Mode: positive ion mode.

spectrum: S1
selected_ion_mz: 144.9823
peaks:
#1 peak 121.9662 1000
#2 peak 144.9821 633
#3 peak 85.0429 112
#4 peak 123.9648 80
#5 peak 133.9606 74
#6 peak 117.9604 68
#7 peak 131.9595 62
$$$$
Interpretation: Reads as inorganic or metal-containing ion. Estimated probability 0.80. Elutes at 700 s.

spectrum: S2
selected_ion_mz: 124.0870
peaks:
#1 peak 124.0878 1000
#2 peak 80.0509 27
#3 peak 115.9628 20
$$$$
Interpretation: Likely formula C6H9N3 ([M+H]+, ion C6H10N3+). Estimated probability 0.87. Elutes at 701 s.
Peak assignments: m/z 124.0878 C6H10N3+ precursor; m/z 80.0509 C5H6N+ (CH4N2 lost)
Ranked candidates for C6H9N3 [M+H]+: 14% benzene-1,3,5-triamine, Nc1cc(N)cc(N)c1; 6% benzene-1,2,4-triamine, Nc1ccc(N)c(N)c1; 4% benzene-1,2,3-triamine, Nc1cccc(N)c1N; 76% other

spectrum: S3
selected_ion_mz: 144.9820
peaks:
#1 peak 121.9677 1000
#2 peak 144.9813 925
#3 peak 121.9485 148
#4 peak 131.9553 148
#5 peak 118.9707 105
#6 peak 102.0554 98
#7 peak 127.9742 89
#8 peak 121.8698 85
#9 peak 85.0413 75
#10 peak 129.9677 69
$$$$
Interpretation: Reads as inorganic or metal-containing ion. This scan alone may not settle the call. Estimated probability 0.75. Elutes at 702 s.

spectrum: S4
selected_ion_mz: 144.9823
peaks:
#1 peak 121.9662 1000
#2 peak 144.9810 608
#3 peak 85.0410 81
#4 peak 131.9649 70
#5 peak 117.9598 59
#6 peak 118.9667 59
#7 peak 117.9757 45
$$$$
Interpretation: Reads as inorganic or metal-containing ion. This scan alone may not settle the call. Estimated probability 0.78. Elutes at 704 s.

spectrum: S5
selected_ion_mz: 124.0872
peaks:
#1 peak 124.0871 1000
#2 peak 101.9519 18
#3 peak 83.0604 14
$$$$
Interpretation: Ion formula C6H10N3+; adduct and structure open. This scan alone may not settle the call. Elutes at 704 s.

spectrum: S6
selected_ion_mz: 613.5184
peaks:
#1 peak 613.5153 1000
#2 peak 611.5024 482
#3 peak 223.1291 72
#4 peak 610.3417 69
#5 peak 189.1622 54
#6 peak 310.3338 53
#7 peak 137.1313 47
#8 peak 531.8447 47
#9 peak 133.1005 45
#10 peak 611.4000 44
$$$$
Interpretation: No confident match or formula. Elutes at 711 s.

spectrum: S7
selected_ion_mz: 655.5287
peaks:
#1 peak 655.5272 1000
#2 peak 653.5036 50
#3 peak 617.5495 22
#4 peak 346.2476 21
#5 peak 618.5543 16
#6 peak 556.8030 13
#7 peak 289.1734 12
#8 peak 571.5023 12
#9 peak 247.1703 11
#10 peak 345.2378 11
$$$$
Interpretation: No annotation. Elutes at 722 s.

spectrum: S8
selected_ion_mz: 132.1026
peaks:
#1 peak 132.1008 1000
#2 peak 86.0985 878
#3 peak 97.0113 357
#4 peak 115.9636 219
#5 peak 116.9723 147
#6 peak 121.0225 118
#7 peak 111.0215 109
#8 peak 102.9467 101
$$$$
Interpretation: Ion formula C6H14NO2+; adduct and structure open. This scan alone may not settle the call. Elutes at 724 s.

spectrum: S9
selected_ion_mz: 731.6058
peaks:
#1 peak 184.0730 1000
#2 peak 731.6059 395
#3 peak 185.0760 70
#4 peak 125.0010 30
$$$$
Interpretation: Ion formula C41H84N2O6P+; adduct and structure open. This scan alone may not settle the call. Estimated probability 0.97. Elutes at 725 s.
Peak assignments: m/z 731.6059 C41H84N2O6P+ precursor; m/z 184.0730 C5H15NO4P+

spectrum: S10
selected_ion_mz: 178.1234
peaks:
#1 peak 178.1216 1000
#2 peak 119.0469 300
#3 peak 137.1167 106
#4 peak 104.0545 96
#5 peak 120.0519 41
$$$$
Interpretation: Ion formula C11H16NO+; adduct and structure open. This scan alone may not settle the call. Elutes at 730 s.

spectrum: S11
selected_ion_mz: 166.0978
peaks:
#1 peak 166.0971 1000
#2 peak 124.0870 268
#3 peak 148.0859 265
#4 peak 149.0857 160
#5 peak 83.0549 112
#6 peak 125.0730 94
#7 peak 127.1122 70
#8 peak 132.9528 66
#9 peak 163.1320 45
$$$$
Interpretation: Ion formula C8H12N3O+; adduct and structure open. This scan alone may not settle the call. Elutes at 731 s.

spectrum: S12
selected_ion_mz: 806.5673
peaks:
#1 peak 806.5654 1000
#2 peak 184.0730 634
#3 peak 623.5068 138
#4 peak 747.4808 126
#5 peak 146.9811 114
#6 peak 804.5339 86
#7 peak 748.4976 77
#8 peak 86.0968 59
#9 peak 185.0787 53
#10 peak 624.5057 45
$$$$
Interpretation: Likely formula C46H80NO8P ([M+H]+, ion C46H81NO8P+). Likely class: Glycerophospholipids. Estimated probability 0.74. Elutes at 731 s.
Peak assignments: m/z 806.5654 C46H81NO8P+ precursor; m/z 748.4976 C42H71NO8P+ (C4H10 lost); m/z 624.5057 C37H71NO4P+; m/z 184.0730 C5H15NO4P+; m/z 86.0968 C5H12N+

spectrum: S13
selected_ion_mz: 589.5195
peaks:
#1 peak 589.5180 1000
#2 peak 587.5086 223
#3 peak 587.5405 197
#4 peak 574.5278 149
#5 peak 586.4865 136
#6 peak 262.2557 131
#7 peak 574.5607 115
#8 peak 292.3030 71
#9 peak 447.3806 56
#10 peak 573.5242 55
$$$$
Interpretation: Best ion formula, uncertain: C38H69O4+. Elutes at 732 s.

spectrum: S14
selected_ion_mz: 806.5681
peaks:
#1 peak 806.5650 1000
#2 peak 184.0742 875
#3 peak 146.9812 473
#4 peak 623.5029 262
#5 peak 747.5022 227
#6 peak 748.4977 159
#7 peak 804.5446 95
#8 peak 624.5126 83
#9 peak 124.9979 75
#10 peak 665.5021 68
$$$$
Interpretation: Likely formula C46H80NO8P ([M+H]+, ion C46H81NO8P+). Likely class: Glycerophospholipids. Estimated probability 0.74. Elutes at 733 s.
Peak assignments: m/z 806.5650 C46H81NO8P+ precursor; m/z 748.4977 C42H71NO8P+ (C4H10 lost); m/z 747.5022 C43H72O8P+ (C3H9N lost)

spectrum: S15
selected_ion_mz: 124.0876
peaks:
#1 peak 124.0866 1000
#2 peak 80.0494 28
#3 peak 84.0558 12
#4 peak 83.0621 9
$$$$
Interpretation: Best ion formula, uncertain: C6H10N3+. Estimated probability 0.86. Elutes at 734 s.
Peak assignments: m/z 124.0866 C6H10N3+ precursor; m/z 84.0558 C3H6N3+ (C3H4 lost); m/z 80.0494 C5H6N+ (CH4N2 lost)

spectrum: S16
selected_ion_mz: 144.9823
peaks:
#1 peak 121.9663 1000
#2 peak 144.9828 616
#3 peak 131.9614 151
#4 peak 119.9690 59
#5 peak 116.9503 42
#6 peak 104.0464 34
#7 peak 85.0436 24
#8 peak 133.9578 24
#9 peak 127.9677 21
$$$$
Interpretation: Best ion formula, uncertain: C5H2N2NaS+. This scan alone may not settle the call. Some main peaks are unassigned, so the spectrum may be mixed. Elutes at 734 s.

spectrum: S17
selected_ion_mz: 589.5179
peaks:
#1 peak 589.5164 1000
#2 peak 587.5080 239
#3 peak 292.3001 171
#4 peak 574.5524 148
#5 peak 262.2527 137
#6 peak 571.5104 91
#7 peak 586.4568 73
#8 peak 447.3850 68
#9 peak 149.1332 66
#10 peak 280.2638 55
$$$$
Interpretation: Best ion formula, uncertain: C38H69O4+. Elutes at 734 s.

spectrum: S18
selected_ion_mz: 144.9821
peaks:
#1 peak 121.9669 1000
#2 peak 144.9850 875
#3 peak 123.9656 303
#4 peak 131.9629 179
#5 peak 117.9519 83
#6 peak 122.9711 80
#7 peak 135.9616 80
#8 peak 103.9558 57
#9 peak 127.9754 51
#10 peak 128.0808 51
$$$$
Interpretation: Reads as inorganic or metal-containing ion. Estimated probability 0.80. Elutes at 735 s.

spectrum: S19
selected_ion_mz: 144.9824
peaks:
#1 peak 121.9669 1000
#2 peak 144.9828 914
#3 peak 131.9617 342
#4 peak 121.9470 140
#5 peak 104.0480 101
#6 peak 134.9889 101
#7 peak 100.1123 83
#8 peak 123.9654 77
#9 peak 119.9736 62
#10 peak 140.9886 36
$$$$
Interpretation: Best ion formula, uncertain: C2H7ClO3P+. This scan alone may not settle the call. Some main peaks are unassigned, so the spectrum may be mixed. Elutes at 736 s.

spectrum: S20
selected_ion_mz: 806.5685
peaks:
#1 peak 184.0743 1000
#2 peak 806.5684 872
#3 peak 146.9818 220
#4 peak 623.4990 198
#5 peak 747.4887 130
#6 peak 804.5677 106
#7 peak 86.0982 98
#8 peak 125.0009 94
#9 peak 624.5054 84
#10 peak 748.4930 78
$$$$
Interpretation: Likely formula C46H80NO8P ([M+H]+, ion C46H81NO8P+). Likely class: Glycerophospholipids. Estimated probability 0.81. Elutes at 737 s.
Peak assignments: m/z 806.5684 C46H81NO8P+ precursor; m/z 748.4930 C42H71NO8P+ (C4H10 lost); m/z 747.4887 C43H72O8P+ (C3H9N lost); m/z 624.5054 C37H71NO4P+; m/z 125.0009 C2H6O4P+

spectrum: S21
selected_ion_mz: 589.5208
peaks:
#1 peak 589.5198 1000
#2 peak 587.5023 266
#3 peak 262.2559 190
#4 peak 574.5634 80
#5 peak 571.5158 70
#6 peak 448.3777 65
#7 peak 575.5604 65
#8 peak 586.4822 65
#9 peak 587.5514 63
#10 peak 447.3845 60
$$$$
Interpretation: Best ion formula, uncertain: C38H69O4+. This scan alone may not settle the call. Elutes at 737 s.

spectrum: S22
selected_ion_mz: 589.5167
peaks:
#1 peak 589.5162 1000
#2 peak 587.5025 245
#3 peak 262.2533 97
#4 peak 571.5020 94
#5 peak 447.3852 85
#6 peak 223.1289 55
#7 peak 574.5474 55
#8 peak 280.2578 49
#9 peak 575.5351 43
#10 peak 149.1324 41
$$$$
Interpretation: Best ion formula, uncertain: C38H69O4+. Elutes at 738 s.

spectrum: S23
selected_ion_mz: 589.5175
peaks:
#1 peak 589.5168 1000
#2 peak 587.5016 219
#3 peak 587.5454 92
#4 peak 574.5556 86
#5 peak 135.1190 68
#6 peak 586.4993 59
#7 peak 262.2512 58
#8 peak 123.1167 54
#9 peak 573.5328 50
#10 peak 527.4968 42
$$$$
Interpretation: Best ion formula, uncertain: C38H69O4+. This scan alone may not settle the call. Elutes at 739 s.

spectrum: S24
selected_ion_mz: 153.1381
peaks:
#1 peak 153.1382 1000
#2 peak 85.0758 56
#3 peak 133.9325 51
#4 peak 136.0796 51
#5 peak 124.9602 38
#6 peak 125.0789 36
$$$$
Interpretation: Best ion formula, uncertain: C9H17N2+. Elutes at 741 s.

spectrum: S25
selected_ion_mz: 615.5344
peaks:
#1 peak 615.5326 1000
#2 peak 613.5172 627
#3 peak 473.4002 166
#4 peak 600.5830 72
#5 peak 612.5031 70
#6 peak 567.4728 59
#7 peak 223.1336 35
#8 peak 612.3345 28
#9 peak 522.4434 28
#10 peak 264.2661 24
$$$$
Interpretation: Best ion formula, uncertain: C40H71O4+. This scan alone may not settle the call. Elutes at 745 s.

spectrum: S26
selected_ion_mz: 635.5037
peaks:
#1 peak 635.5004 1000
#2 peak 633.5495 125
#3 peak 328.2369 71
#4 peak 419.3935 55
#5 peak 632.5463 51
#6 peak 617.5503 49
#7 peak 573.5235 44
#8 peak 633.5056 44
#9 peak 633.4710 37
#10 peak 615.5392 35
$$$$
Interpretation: Best ion formula, uncertain: C40H68NaO4+. This scan alone may not settle the call. Elutes at 746 s.

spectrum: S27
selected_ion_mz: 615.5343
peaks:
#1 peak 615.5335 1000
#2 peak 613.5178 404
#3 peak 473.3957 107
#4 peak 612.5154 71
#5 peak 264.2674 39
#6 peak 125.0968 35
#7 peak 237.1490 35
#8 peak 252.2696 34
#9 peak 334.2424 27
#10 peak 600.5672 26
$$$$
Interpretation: Best ion formula, uncertain: C40H71O4+. This scan alone may not settle the call. Elutes at 746 s.

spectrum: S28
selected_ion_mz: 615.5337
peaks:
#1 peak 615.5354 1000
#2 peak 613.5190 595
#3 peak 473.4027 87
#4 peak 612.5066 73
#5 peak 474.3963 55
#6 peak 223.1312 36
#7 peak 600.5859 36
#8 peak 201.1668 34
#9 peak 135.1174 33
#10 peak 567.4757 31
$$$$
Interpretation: Best ion formula, uncertain: C40H71O4+. Elutes at 747 s.

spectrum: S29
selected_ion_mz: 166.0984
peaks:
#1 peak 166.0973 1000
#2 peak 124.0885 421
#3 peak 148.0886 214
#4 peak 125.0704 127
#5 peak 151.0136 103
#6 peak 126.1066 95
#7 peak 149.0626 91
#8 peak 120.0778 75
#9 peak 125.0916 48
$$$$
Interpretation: Best ion formula, uncertain: C8H12N3O+. This scan alone may not settle the call. Elutes at 749 s.

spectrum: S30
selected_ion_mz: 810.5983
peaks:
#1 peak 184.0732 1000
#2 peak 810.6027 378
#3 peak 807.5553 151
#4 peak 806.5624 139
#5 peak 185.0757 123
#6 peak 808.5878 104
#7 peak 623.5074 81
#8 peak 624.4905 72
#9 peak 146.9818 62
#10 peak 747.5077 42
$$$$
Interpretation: Probably PC 38:4, C46H84NO8P, as [M+H]+. Estimated probability 0.74. Elutes at 751 s.
Peak assignments: m/z 810.6027 C46H85NO8P+ precursor; m/z 624.4905 C33H71NO7P+; m/z 623.5074 C34H72O7P+; m/z 184.0732 C5H15NO4P+

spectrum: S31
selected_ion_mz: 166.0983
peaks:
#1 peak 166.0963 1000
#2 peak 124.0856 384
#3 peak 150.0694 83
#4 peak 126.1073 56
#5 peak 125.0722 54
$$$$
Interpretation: Likely formula C8H11N3O ([M+H]+, ion C8H12N3O+). This scan alone may not settle the call. Estimated probability 0.80. Elutes at 752 s.
Peak assignments: m/z 166.0963 C8H12N3O+ precursor; m/z 125.0722 C6H9N2O+ (C2H3N lost); m/z 124.0856 C6H10N3+ (C2H2O lost)
Ranked candidates for C8H11N3O [M+H]+: 5% CC(=O)Nc1cnc(C)nc1C (in silico); 5% N-(2,5-dimethylpyrimidin-4-yl)acetamide, CC(=O)Nc1nc(C)ncc1C (in silico); 4% N-(4,6-dimethylpyrimidin-2-yl)acetamide, CC(=O)Nc1nc(C)cc(C)n1; 4% 1-(4,6-dimethyl-1,3,5-triazin-2-yl)propan-2-one, CC(=O)Cc1nc(C)nc(C)n1; 82% other

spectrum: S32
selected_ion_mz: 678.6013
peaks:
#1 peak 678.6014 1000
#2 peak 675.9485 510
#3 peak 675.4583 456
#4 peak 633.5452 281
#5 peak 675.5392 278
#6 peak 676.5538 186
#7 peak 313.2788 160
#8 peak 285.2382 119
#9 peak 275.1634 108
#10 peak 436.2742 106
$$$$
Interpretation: Precursor loses C2H7N to 633.5452. Elutes at 753 s.

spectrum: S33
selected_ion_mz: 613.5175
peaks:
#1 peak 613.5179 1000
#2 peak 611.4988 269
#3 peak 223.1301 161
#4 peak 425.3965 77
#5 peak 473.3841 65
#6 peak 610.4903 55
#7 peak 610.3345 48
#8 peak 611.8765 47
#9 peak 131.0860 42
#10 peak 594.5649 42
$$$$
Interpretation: Best ion formula, uncertain: C40H69O4+. This scan alone may not settle the call. Elutes at 754 s.

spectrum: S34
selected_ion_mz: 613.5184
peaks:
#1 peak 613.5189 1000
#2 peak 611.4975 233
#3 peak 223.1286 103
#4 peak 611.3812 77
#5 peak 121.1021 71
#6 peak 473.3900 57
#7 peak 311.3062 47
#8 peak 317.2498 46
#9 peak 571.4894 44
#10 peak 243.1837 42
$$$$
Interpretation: Best ion formula, uncertain: C40H69O4+. This scan alone may not settle the call. Elutes at 756 s.

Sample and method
MS platform: maXis
Study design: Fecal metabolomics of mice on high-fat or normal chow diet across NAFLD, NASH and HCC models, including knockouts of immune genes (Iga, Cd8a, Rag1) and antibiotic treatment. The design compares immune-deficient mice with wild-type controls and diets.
Run type: blank
Method: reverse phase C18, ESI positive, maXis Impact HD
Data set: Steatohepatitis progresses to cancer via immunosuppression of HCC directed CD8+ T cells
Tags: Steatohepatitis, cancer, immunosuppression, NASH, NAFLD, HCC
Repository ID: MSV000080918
